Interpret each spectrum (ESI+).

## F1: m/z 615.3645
140.0681 (60), 146.0600 (230, C9H8NO+), 162.0550 (594, C9H8NO2+), 163.0584 (44), 190.0498 (385, C10H8NO3+), 191.0531 (35), 208.0605 (999, C10H10NO4+), 209.0639 (102), 355.2632 (282, C24H35O2+), 356.2667 (74)
Result: Tentative composition C34H51N2O8+. Likely class: Steroids and steroid derivatives. RT = 4.8 min

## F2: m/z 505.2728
76.0218 (401, C2H6NS+), 81.0701 (277, C6H9+), 91.0542 (211, C7H7+), 93.0700 (238, C7H9+), 95.0855 (256, C7H11+), 107.0854 (226, C8H11+), 119.0857 (246, C9H11+), 144.0115 (232, C5H6NO2S+), 162.0220 (999, C5H8NO3S+), 179.0485 (631)
Result: Tentative composition C27H41N2O5S+. RT = 4.9 min

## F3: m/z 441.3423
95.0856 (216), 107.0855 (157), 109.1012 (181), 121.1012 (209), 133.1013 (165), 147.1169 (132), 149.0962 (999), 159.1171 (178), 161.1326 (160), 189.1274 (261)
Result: Formula candidates: C23H45N4O4+ 0.68. Top candidate: [M+H]+ of C23H44N4O4. If C23H45N4O4+: assigned ions: 189.1274 C13H17O+, 161.1326 C12H17+, 159.1171 C12H15+, 149.0962 C10H13O+, 147.1169 C11H15+, 109.1012 C8H13+, 107.0855 C8H11+, 95.0856 C7H11+. RT = 4.9 min

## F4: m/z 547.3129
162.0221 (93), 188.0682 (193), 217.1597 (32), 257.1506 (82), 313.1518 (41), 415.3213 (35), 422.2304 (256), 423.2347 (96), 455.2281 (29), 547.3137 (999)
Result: No confident match or formula. RT = 4.9 min

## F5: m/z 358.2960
81.0700 (911, C6H9+), 95.0856 (834, C7H11+), 107.0856 (618, C8H11+), 109.1012 (815, C8H13+), 133.1011 (600), 135.1171 (697, C10H15+), 147.1170 (637, C11H15+), 149.0963 (999, C10H13O+), 161.1325 (619, C12H17+), 293.2108 (845)
Result: Tentative composition C20H40NO4+. RT = 4.9 min

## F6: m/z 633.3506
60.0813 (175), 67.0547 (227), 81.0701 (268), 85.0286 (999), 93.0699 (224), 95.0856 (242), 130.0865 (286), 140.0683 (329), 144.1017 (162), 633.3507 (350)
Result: Low-mass fragments fit 130.0865 C6H12NO2+, 95.0856 C7H11+, 93.0699 C7H9+, 85.0286 C4H5O2+, 81.0701 C6H9+, 67.0547 C5H7+, 60.0813 C3H10N+. RT = 4.9 min

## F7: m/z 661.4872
81.0701 (443, C6H9+), 95.0856 (424, C7H11+), 107.0857 (246, C8H11+), 109.1013 (318, C8H13+), 261.2218 (264, C18H29O+), 275.2006 (477, C18H27O2+), 279.2317 (922, C18H31O2+), 293.2110 (999, C18H29O3+), 297.2415 (434, C18H33O3+), 311.2217 (452, C18H31O4+)
Result: Tentative composition C36H69O10+. This ion alone may not settle the call. RT = 4.9 min

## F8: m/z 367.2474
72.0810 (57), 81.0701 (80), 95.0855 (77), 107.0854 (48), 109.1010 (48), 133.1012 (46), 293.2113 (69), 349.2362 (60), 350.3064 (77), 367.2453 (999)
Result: Neutral losses: H2O to 349.2362. Low-mass fragments fit 109.1010 C8H13+, 107.0854 C8H11+, 95.0855 C7H11+, 81.0701 C6H9+, 72.0810 C4H10N+. RT = 4.9 min

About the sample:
Sample origin: Mus musculus
Instrument: Q Exactive
Preparation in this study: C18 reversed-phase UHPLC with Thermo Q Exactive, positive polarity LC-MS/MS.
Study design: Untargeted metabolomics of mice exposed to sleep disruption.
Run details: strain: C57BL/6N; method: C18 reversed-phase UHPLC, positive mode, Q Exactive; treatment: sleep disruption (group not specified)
Study: ONR MouseStudy
Repository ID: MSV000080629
